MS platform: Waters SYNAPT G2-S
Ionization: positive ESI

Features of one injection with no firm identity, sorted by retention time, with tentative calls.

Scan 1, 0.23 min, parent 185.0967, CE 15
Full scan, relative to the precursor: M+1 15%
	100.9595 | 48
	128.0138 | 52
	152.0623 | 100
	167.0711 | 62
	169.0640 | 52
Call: Tentative composition C13H13O+. This scan alone may not settle the call. Some main peaks are unassigned, so the spectrum may be mixed.

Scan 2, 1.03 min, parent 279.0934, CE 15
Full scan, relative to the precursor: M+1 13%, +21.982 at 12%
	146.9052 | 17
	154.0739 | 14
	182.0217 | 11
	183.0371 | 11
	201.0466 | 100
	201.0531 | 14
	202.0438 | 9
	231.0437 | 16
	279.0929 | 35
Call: [M+H]+ of C18H15OP; a weak lead is Triphenylphosphine oxide, O=P(c1ccccc1)(c1ccccc1)c1ccccc1 or something close to it.
Candidates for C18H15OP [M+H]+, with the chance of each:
  0.34 Triphenylphosphine oxide, O=P(c1ccccc1)(c1ccccc1)c1ccccc1
  0.66 none of these
Annotated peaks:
  201.0466: C12H10OP+ loss of C6H6
  279.0929: C18H16OP+ precursor

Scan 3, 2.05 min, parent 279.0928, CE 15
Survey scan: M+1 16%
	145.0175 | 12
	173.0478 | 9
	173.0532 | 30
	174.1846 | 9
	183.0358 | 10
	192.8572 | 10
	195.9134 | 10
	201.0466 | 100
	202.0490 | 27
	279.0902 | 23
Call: Likely Triphenylphosphine oxide, O=P(c1ccccc1)(c1ccccc1)c1ccccc1 (C18H15OP, [M+H]+). This scan alone may not settle the call.
Candidates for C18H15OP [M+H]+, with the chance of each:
  0.74 Triphenylphosphine oxide, O=P(c1ccccc1)(c1ccccc1)c1ccccc1
  0.26 none of these
Annotated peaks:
  201.0466: C12H10OP+ (piece *P(=O)(c1ccccc1)c1ccccc1)
  279.0902: C18H16OP+ precursor

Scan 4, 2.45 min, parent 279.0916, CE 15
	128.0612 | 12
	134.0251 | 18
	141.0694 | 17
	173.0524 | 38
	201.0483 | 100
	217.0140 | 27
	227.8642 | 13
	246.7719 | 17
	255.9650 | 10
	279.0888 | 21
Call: Likely Triphenylphosphine oxide, O=P(c1ccccc1)(c1ccccc1)c1ccccc1 (C18H15OP, [M+H]+). This scan alone may not settle the call.
Candidates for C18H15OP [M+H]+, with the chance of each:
  0.74 Triphenylphosphine oxide, O=P(c1ccccc1)(c1ccccc1)c1ccccc1
  0.26 none of these
Annotated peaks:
  201.0483: C12H10OP+ (piece *P(=O)(c1ccccc1)c1ccccc1)

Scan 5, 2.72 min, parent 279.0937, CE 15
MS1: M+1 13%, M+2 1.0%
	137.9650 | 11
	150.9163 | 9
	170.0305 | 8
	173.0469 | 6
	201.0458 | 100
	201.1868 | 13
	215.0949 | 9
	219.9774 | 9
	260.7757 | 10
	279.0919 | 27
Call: Tentatively Triphenylphosphine oxide, O=P(c1ccccc1)(c1ccccc1)c1ccccc1 (C18H15OP, [M+H]+).
Candidates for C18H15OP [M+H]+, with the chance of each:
  0.64 Triphenylphosphine oxide, O=P(c1ccccc1)(c1ccccc1)c1ccccc1
  0.05 2-diphenylphosphanylphenol, Oc1ccccc1P(c1ccccc1)c1ccccc1
  0.04 5-phenyl-8,9-dihydrobenzo[b]phosphindole 5-oxide, O=P1(c2ccccc2)C2=C(CCC=C2)c2ccccc21
  0.27 none of these
Annotated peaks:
  201.0458: C12H10OP+ loss of C6H6
  279.0919: C18H16OP+ precursor

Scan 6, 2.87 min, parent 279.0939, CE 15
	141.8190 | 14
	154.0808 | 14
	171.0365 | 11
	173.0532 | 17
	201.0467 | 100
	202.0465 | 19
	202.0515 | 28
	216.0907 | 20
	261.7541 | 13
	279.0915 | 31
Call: Tentatively Triphenylphosphine oxide, O=P(c1ccccc1)(c1ccccc1)c1ccccc1 (C18H15OP, [M+H]+). Class: Benzene and substituted derivatives. This scan alone may not settle the call.
Candidates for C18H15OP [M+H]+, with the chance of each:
  0.70 Triphenylphosphine oxide, O=P(c1ccccc1)(c1ccccc1)c1ccccc1
  0.30 none of these
Annotated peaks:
  201.0467: C12H10OP+ loss of C6H6
  279.0915: C18H16OP+ precursor

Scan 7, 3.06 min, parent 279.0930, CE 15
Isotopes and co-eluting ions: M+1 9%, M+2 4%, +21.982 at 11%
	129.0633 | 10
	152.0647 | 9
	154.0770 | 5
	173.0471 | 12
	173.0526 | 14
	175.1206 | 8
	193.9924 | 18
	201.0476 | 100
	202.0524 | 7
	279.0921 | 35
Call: Tentatively Triphenylphosphine oxide, O=P(c1ccccc1)(c1ccccc1)c1ccccc1 (C18H15OP, [M+H]+).
Candidates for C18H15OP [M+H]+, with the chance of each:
  0.64 Triphenylphosphine oxide, O=P(c1ccccc1)(c1ccccc1)c1ccccc1
  0.36 none of these
Annotated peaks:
  201.0476: C12H10OP+ loss of C6H6
  279.0921: C18H16OP+ precursor

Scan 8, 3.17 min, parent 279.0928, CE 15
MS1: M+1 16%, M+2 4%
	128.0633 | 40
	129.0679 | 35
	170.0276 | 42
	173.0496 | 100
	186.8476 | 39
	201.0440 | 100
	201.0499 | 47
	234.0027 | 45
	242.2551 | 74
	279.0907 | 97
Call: Tentative composition C18H16OP+. Some main peaks are unassigned, so the spectrum may be mixed.

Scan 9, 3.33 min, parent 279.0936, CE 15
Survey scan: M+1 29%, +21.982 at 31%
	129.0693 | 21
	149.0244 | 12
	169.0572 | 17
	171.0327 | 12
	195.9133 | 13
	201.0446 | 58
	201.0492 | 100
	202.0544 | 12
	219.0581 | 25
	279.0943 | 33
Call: Ion formula C18H16OP+; adduct and structure open. This scan alone may not settle the call. Some main peaks are unassigned, so the spectrum may be mixed.

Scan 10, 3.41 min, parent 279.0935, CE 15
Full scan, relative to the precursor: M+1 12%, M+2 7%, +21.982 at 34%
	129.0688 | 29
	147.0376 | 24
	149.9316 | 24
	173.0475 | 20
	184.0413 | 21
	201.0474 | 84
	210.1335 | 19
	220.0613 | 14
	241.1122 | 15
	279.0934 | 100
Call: Tentatively Triphenylphosphine oxide, O=P(c1ccccc1)(c1ccccc1)c1ccccc1 (C18H15OP, [M+H]+).

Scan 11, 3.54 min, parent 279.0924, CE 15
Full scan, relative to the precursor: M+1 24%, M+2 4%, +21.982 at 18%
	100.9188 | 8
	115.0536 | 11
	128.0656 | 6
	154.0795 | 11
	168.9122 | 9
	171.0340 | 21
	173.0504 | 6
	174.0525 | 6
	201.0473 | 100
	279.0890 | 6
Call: Tentatively Triphenylphosphine oxide, O=P(c1ccccc1)(c1ccccc1)c1ccccc1 (C18H15OP, [M+H]+). This scan alone may not settle the call.
Candidates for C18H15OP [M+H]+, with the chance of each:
  0.62 Triphenylphosphine oxide, O=P(c1ccccc1)(c1ccccc1)c1ccccc1
  0.38 none of these
Annotated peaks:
  201.0473: C12H10OP+ loss of C6H6

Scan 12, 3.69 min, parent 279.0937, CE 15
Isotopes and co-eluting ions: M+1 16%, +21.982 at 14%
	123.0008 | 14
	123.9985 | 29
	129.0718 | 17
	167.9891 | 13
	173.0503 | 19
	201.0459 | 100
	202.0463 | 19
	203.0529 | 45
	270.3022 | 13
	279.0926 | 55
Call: Tentatively Triphenylphosphine oxide, O=P(c1ccccc1)(c1ccccc1)c1ccccc1 (C18H15OP, [M+H]+).

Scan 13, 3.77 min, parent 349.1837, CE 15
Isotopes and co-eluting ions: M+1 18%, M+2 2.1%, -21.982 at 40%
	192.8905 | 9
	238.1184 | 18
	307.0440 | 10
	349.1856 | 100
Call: Tentative composition C18H23F2N4O+.

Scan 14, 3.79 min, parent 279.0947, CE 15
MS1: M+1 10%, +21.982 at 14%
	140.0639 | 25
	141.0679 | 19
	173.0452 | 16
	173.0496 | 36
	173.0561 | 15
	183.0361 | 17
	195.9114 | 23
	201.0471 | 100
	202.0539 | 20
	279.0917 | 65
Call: Likely Triphenylphosphine oxide, O=P(c1ccccc1)(c1ccccc1)c1ccccc1 (C18H15OP, [M+H]+).

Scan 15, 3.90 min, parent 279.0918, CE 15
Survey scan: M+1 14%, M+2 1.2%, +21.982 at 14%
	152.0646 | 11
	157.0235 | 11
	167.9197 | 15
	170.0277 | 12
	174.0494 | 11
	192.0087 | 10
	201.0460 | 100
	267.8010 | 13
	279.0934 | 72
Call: Tentatively Triphenylphosphine oxide, O=P(c1ccccc1)(c1ccccc1)c1ccccc1 (C18H15OP, [M+H]+).
Candidates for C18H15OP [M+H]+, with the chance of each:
  0.62 Triphenylphosphine oxide, O=P(c1ccccc1)(c1ccccc1)c1ccccc1
  0.38 none of these
Annotated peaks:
  201.0460: C12H10OP+ loss of C6H6
  279.0934: C18H16OP+ precursor

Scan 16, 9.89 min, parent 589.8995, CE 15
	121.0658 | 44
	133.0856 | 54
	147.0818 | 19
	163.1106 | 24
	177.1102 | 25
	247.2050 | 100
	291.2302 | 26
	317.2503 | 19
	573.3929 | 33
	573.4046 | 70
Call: By mass alone: 121.0658 C8H9O+. The spectrum may be mixed.

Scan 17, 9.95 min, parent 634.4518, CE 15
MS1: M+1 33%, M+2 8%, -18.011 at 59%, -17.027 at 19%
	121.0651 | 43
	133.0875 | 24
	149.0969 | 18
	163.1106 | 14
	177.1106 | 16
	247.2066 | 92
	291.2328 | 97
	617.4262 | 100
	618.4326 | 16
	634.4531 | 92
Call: Tentatively Nonoxynol-9, CCCCCCCCCc1ccc(OCCOCCOCCOCCOCCOCCOCCOCCOCCO)cc1 (C33H60O10, [M+NH4]+).
Candidates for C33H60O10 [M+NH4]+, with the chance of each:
  0.63 Nonoxynol-9, CCCCCCCCCc1ccc(OCCOCCOCCOCCOCCOCCOCCOCCOCCO)cc1
  0.06 CCC(C)CC(C)(CC)c1ccc(OCCOCCOCCOCCOCCOCCOCCOCCOCCO)cc1
  0.04 CCC(C)CCC(CC)c1ccc(OCCOCCOCCOCCOCCOCCOCCOCCOCCO)cc1
  0.04 CCCCCCCCCc1ccccc1OCCOCCOCCOCCOCCOCCOCCOCCOCCO
  0.03 CCCCCCC(C)(C)c1ccc(OCCOCCOCCOCCOCCOCCOCCOCCOCCO)cc1
  0.20 none of these
Annotated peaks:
  121.0651: C8H9O+
  133.0875: C6H13O3+
  149.0969: C10H13O+
  163.1106: C11H15O+
  177.1106: C8H17O4+
  247.2066: C17H27O+
  291.2328: C19H31O2+
  617.4262: C33H61O10+ loss of NH3
  634.4531: C33H64NO10+ precursor

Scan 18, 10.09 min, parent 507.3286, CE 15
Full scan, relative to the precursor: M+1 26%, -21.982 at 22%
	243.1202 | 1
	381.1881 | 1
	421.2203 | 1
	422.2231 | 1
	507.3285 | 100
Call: Tentative composition C27H48NaO7+.
Annotated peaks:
  243.1202: C10H20NaO5+
  381.1881: C18H30NaO7+
  421.2203: C21H34NaO7+ loss of C6H14
  507.3285: C27H48NaO7+ precursor

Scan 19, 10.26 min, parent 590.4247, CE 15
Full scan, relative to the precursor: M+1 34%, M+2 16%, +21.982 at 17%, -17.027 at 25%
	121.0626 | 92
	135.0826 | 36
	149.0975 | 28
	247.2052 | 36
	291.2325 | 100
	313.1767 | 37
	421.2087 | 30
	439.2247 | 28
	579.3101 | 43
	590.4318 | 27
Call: Tentative composition C31H60NO9+. Some main peaks are unassigned, so the spectrum may be mixed.

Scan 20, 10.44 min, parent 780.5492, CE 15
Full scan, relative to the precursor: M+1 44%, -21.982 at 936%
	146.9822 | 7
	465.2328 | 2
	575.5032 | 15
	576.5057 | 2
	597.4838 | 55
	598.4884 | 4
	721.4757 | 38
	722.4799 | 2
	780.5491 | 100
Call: C42H80NNaO8P+; most likely C42H80NO8P as [M+Na]+. No structure assigned.
Annotated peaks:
  146.9822: C2H5NaO4P+
  721.4757: C39H71NaO8P+ loss of C3H9N
  780.5491: C42H80NNaO8P+ precursor

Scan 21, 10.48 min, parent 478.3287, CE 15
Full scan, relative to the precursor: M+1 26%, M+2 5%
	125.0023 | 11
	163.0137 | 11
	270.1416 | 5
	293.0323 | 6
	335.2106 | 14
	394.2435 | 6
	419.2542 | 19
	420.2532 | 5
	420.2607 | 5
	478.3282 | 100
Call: Tentative composition C24H49NO6P+.

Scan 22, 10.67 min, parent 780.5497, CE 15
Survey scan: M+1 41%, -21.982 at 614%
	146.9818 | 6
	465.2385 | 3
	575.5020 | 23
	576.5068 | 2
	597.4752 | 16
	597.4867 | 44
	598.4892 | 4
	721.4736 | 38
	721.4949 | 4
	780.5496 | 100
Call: Tentatively the lipid PC 34:2 (C42H80NO8P, [M+Na]+).
Annotated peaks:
  146.9818: C2H5NaO4P+
  465.2385: C23H39NaO6P+
  721.4736: C39H71NaO8P+ loss of C3H9N
  780.5496: C42H80NNaO8P+ precursor

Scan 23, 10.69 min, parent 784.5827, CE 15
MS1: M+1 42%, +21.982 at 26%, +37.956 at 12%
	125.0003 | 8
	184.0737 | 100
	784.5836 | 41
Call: C44H83NO8P+; most likely C44H82NO8P as [M+H]+. No structure assigned.
Annotated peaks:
  125.0003: C2H6O4P+
  184.0737: C5H15NO4P+
  784.5836: C44H83NO8P+ precursor

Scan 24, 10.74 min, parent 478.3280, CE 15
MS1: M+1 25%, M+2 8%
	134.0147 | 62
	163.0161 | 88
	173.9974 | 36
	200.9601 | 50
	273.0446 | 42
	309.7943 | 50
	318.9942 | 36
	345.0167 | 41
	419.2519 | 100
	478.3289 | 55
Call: Ion formula C24H49NO6P+; adduct and structure open. This scan alone may not settle the call.

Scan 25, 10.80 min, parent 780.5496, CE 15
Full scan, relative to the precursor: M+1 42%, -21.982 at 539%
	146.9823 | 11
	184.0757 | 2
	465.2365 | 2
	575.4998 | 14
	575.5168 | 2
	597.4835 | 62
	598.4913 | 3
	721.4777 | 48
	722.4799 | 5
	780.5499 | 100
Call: C42H80NNaO8P+; most likely C42H80NO8P as [M+Na]+. No structure assigned. Class: Glycerophospholipids.
Annotated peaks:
  146.9823: C2H5NaO4P+
  721.4777: C39H71NaO8P+ loss of C3H9N
  780.5499: C42H80NNaO8P+ precursor

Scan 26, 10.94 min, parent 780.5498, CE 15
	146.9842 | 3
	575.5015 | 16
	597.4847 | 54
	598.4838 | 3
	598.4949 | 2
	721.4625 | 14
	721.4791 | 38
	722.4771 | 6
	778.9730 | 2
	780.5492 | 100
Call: Tentative composition C44H79NO8P+. The spectrum may be mixed.
Annotated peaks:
  146.9842: C4H4O4P+
  575.5015: C37H67O4+
  721.4791: C41H70O8P+ loss of C3H9N
  722.4771: C40H69NO8P+ loss of C4H10
  780.5492: C44H79NO8P+ precursor

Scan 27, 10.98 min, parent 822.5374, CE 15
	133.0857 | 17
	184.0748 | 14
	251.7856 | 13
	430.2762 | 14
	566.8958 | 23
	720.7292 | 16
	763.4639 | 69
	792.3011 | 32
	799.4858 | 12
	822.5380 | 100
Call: Tentative composition C44H82KNO8P+. This ion alone may not settle the call. The spectrum may be mixed.

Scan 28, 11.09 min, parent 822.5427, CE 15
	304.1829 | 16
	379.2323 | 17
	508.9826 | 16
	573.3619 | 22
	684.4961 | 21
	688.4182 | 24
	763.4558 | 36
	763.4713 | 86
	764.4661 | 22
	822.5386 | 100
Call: Tentative composition C44H82KNO8P+. This ion alone may not settle the call. The spectrum may be mixed.

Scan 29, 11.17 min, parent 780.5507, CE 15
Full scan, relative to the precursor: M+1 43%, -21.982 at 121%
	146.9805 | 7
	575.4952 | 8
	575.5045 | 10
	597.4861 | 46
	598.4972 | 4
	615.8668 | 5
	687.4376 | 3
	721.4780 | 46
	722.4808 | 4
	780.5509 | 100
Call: C42H80NNaO8P+; most likely C42H80NO8P as [M+Na]+. No structure assigned.
Annotated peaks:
  721.4780: C39H71NaO8P+ loss of C3H9N
  780.5509: C42H80NNaO8P+ precursor

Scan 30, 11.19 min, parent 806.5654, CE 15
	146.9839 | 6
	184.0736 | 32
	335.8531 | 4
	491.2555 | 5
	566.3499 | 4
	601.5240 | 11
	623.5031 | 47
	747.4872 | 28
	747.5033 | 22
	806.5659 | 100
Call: Probably PC 38:6, C46H80NO8P, as [M+H]+. The spectrum may be mixed.
Annotated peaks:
  146.9839: C4H4O4P+
  184.0736: C5H15NO4P+
  491.2555: C27H40O6P+
  601.5240: C39H69O4+
  747.5033: C43H72O8P+ loss of C3H9N
  806.5659: C46H81NO8P+ precursor

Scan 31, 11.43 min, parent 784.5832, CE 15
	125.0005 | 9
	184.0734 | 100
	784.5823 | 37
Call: C44H83NO8P+; most likely C44H82NO8P as [M+H]+. No structure assigned. The spectrum may be mixed.
Annotated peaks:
  125.0005: C2H6O4P+
  184.0734: C5H15NO4P+
  784.5823: C44H83NO8P+ precursor

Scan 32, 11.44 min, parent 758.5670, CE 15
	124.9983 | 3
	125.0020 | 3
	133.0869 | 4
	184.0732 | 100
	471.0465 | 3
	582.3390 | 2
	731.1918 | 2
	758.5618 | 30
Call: Probably PC 34:2, C42H80NO8P, as [M+H]+. The spectrum may be mixed.
Annotated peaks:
  184.0732: C5H15NO4P+
  758.5618: C42H81NO8P+ precursor

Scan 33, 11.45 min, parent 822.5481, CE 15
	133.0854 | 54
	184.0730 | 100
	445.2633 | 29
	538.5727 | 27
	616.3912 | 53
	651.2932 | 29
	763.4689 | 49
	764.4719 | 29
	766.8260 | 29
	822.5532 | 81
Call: Tentatively the lipid PC 36:3 (C44H82NO8P, [M+K]+). This ion alone may not settle the call. The spectrum may be mixed.
Annotated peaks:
  616.3912: C34H60KNO4P+
  763.4689: C41H73KO8P+ loss of C3H9N

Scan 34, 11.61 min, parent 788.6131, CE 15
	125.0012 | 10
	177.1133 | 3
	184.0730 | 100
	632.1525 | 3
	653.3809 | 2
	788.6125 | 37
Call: C44H87NO8P+; most likely C44H86NO8P as [M+H]+. No structure assigned. The spectrum may be mixed.
Annotated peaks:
  125.0012: C2H6O4P+
  184.0730: C5H15NO4P+
  788.6125: C44H87NO8P+ precursor
